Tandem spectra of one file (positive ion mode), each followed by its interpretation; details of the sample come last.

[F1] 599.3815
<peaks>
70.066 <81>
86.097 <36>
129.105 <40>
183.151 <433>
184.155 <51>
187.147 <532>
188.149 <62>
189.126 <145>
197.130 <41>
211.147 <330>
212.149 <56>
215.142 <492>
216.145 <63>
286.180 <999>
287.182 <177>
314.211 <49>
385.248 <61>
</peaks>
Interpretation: Likely formula C28H50N6O8 ([M+H]+, ion C28H51N6O8+). Class: Polypeptides. Retention time: 217 s.
Peak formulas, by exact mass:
70.066 C4H8N+
183.151 C10H19N2O+
197.130 C10H17N2O2+
314.211 C20H28NO2+
385.248 C18H33N4O5+

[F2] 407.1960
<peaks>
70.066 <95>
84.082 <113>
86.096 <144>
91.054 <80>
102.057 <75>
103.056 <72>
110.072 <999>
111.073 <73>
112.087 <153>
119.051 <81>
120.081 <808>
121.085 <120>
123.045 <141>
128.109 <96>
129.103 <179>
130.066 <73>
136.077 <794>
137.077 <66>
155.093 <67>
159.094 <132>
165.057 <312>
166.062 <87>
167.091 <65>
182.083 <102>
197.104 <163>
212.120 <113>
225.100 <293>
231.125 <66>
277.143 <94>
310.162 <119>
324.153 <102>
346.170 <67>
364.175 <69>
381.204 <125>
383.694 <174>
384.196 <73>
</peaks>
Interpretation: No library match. Candidate ion formulas, none certain: C24H27N2O4+, score 0.63. Top candidate: [M+H]+ of C24H26N2O4. Assuming C24H27N2O4+: main product ions: 310.162 C23H20N+, 277.143 C16H21O4+, 136.077 C8H10NO+, 130.066 C9H8N+, 129.103 C6H13N2O+, 123.045 C7H7O2+, 120.081 C8H10N+, 119.051 C8H7O+, 103.056 C8H7+, 91.054 C7H7+, 86.096 C5H12N+, 84.082 C5H10N+, 70.066 C4H8N+. Retention time: 212 s.

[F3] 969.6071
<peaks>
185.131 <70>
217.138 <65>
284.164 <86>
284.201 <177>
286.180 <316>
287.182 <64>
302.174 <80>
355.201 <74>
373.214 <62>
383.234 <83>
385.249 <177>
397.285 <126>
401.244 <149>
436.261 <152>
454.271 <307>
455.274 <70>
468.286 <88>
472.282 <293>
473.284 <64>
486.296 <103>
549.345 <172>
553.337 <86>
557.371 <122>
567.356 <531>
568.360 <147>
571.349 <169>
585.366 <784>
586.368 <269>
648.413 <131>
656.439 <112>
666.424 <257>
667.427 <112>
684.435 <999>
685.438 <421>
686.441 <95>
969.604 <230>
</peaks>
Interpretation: Ion formula probably C45H81N10O13+. Retention time: 250 s.

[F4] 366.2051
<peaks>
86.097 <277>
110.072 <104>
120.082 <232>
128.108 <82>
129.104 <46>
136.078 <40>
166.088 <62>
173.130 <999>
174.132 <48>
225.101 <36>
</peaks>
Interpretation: Likely formula C18H27N3O5 ([M+H]+, ion C18H28N3O5+). Class: Polypeptides. Retention time: 208 s.
Peak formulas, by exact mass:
86.097 C5H12N+
110.072 C5H8N3+
120.082 C8H10N+
128.108 C7H14NO+
166.088 C9H12NO2+
173.130 C8H17N2O2+
Candidates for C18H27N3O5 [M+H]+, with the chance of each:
Ser-Leu-Phe, CC(C)CC(NC(=O)C(N)CO)C(=O)NC(Cc1ccccc1)C(=O)O, p=0.21
Ser-Ile-Phe, CCC(C)C(NC(=O)C(N)CO)C(=O)NC(Cc1ccccc1)C(=O)O, p=0.05
Leu-Ser-Phe, CC(C)CC(N)C(=O)NC(CO)C(=O)NC(Cc1ccccc1)C(=O)O, p=0.03
other, p=0.71

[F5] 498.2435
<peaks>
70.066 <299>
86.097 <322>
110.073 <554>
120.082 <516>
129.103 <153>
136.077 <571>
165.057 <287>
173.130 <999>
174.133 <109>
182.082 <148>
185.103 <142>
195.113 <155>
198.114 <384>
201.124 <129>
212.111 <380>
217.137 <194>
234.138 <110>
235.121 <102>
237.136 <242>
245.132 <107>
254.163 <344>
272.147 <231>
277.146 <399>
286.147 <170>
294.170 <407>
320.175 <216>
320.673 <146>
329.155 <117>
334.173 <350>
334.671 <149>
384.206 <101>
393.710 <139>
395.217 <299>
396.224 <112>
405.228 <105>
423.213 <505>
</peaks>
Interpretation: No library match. No formula scored well. Losses from the precursor: C2H5NO2 to 423.213. Small ions: 120.082 C8H10N+, 86.097 C5H12N+, 70.066 C4H8N+. Retention time: 211 s.

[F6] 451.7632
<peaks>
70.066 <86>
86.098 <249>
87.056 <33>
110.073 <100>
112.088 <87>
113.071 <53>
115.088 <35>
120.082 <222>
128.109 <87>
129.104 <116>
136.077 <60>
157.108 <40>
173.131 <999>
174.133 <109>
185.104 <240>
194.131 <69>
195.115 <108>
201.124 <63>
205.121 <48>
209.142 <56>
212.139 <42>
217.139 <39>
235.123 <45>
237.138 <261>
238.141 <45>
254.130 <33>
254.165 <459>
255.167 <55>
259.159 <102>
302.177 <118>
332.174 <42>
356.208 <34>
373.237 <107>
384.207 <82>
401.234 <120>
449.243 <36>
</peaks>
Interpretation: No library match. No formula scored well. Small ions: 136.077 C8H10NO+, 129.104 C6H13N2O+, 120.082 C8H10N+, 113.071 C5H9N2O+, 86.098 C5H12N+, 70.066 C4H8N+. Retention time: 221 s.

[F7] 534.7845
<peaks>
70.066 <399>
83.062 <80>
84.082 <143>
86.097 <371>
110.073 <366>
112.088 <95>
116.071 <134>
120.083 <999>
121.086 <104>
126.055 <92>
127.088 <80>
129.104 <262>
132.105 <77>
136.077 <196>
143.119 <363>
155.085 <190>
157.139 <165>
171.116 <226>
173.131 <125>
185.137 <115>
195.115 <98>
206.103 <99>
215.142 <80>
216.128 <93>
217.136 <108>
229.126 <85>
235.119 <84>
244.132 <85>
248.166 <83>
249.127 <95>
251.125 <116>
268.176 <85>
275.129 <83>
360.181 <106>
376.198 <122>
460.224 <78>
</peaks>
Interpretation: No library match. No formula scored well. Small ions: 143.119 C7H15N2O+, 136.077 C8H10NO+, 129.104 C6H13N2O+, 127.088 C6H11N2O+, 116.071 C5H10NO2+, 86.097 C5H12N+, 84.082 C5H10N+, 83.062 C4H7N2+, 70.066 C4H8N+. Retention time: 230 s.

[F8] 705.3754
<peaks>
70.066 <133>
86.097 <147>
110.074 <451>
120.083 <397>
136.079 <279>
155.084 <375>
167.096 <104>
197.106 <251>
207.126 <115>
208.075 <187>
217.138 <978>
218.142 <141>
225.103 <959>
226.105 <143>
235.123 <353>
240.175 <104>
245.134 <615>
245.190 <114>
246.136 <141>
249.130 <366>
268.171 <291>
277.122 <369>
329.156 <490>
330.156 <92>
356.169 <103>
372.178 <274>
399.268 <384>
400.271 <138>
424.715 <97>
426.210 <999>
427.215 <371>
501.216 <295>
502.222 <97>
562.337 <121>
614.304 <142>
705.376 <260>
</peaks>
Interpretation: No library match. No formula scored well. Small ions: 86.097 C5H12N+, 70.066 C4H8N+. Retention time: 241 s.

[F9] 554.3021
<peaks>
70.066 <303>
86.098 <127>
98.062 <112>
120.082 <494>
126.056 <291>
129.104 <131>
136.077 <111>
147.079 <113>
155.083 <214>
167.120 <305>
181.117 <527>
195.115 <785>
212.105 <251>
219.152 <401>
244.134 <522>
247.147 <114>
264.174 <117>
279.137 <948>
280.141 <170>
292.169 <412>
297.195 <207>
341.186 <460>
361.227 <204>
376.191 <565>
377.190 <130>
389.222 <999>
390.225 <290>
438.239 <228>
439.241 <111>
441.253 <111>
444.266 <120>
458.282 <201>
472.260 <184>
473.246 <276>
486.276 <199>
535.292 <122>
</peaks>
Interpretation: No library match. No formula scored well. Small ions: 136.077 C8H10NO+, 120.082 C8H10N+, 86.098 C5H12N+, 70.066 C4H8N+. Retention time: 220 s.

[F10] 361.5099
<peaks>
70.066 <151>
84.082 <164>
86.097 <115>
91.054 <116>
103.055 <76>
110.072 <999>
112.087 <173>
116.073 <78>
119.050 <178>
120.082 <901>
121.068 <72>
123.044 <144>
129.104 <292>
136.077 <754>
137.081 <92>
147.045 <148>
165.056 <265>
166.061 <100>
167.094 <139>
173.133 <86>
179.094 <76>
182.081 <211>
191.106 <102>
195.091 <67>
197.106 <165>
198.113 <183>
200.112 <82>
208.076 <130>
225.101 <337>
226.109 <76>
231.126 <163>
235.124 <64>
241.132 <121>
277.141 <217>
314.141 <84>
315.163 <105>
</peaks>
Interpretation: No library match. No formula scored well. Small ions: 136.077 C8H10NO+, 129.104 C6H13N2O+, 120.082 C8H10N+, 103.055 C8H7+, 86.097 C5H12N+, 84.082 C5H10N+, 70.066 C4H8N+. Retention time: 212 s.

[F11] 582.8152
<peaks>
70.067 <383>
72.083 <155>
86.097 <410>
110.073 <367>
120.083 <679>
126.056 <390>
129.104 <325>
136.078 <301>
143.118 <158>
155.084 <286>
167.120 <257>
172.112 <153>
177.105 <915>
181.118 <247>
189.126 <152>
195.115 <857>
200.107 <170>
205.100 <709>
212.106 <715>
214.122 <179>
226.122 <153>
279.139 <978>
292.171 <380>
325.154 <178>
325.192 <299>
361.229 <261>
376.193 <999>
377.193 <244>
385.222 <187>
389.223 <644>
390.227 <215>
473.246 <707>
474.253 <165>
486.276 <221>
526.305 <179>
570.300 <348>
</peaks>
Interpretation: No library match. No formula scored well. Small ions: 172.112 C12H14N+, 167.120 C9H15N2O+, 126.056 C6H8NO2+, 86.097 C5H12N+, 70.067 C4H8N+. Retention time: 227 s.

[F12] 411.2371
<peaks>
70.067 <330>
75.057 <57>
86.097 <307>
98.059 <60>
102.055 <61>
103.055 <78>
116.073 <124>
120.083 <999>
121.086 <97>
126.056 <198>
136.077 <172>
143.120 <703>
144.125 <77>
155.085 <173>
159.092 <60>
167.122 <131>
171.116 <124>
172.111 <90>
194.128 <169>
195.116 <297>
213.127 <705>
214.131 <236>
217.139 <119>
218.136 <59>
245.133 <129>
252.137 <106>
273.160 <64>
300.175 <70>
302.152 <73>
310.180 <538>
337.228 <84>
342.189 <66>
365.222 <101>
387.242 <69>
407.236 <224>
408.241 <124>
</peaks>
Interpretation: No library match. No formula scored well. Small ions: 136.077 C8H10NO+, 126.056 C6H8NO2+, 103.055 C8H7+, 102.055 C4H8NO2+, 86.097 C5H12N+, 75.057 C2H7N2O+, 70.067 C4H8N+. Retention time: 231 s.

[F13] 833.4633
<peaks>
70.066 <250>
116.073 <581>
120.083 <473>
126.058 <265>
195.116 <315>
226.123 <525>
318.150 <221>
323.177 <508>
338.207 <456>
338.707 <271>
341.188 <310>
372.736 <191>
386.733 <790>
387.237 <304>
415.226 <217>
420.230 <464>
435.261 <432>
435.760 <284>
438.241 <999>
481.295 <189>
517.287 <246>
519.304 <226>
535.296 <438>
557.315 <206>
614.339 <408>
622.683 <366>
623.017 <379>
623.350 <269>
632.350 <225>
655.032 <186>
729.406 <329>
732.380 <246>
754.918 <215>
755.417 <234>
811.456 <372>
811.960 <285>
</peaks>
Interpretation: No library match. No formula scored well. Losses from the precursor: C6H6 to 755.417. Small ions: 70.066 C4H8N+. Retention time: 237 s.

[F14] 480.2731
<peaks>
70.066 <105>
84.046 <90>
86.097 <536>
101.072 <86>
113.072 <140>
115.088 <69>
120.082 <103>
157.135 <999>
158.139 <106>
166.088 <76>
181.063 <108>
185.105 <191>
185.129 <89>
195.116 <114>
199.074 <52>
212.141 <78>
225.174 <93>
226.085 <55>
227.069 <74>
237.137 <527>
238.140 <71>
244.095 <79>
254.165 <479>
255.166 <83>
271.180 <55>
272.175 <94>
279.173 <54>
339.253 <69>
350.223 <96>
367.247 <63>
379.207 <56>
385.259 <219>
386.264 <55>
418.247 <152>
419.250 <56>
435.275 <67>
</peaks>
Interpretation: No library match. No formula scored well. Small ions: 157.135 C8H17N2O+, 120.082 C8H10N+, 115.088 C5H11N2O+, 113.072 C5H9N2O+, 101.072 C4H9N2O+, 86.097 C5H12N+, 84.046 C4H6NO+, 70.066 C4H8N+. Retention time: 212 s.

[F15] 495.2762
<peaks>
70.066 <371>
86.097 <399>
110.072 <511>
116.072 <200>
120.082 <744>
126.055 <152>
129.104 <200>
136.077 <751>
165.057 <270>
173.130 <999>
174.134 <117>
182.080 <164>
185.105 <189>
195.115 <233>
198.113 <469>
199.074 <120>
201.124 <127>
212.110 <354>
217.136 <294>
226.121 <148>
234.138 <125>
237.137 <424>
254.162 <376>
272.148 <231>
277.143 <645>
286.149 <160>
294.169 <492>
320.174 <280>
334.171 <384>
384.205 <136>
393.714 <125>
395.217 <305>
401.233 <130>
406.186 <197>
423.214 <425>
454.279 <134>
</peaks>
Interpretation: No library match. No formula scored well. Small ions: 129.104 C6H13N2O+, 120.082 C8H10N+, 116.072 C5H10NO2+, 86.097 C5H12N+, 70.066 C4H8N+. Retention time: 211 s.

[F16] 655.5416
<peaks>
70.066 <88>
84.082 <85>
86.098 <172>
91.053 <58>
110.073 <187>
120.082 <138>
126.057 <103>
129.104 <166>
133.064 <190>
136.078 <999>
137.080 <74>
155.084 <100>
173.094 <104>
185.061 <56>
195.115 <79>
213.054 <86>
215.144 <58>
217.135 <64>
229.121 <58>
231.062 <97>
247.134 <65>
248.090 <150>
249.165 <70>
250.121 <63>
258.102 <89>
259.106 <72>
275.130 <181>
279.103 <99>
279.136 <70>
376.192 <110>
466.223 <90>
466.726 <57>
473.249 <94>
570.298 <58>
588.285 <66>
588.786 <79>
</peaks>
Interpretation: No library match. No formula scored well. Small ions: 129.104 C6H13N2O+, 126.057 C6H8NO2+, 120.082 C8H10N+, 86.098 C5H12N+, 84.082 C5H10N+, 70.066 C4H8N+. Retention time: 231 s.

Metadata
Organism or sample type: Homo sapiens
MS platform: maXis
Method: Vials
Time: time point 1
Material: saliva
Extract: methanol
Treatment: before tooth brushing
Title: SEED - Saliva Metabolomics
